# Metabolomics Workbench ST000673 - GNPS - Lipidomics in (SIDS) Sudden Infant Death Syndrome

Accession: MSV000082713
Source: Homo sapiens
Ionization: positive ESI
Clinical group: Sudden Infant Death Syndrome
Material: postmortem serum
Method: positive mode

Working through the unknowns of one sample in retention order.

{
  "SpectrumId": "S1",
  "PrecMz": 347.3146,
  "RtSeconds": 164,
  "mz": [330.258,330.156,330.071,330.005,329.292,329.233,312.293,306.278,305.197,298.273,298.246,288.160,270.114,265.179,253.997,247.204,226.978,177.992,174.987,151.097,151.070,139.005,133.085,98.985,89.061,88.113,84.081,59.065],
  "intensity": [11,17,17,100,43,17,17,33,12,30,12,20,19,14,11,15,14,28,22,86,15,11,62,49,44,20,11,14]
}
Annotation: Small ions: 89.061 C4H9O2+, 88.113 C5H14N+, 84.081 C5H10N+. Commonly read as 89.061 (polyethylene glycol unit), though other structures fit.

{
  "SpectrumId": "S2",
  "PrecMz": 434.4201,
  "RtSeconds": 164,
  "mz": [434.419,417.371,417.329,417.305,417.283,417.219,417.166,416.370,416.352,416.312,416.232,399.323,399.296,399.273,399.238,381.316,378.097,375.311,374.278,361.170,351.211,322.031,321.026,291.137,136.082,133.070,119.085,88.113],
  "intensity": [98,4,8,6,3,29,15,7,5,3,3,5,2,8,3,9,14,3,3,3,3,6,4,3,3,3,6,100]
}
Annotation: Small ions: 119.085 C9H11+, 88.113 C5H14N+.

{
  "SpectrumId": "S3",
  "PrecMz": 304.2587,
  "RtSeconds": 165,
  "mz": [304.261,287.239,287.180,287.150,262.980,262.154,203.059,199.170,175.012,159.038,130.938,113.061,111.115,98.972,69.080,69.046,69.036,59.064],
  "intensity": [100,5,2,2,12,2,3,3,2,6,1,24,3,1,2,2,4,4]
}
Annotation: Best ion formula, uncertain: C18H35NNaO+. This ion alone may not settle the call.
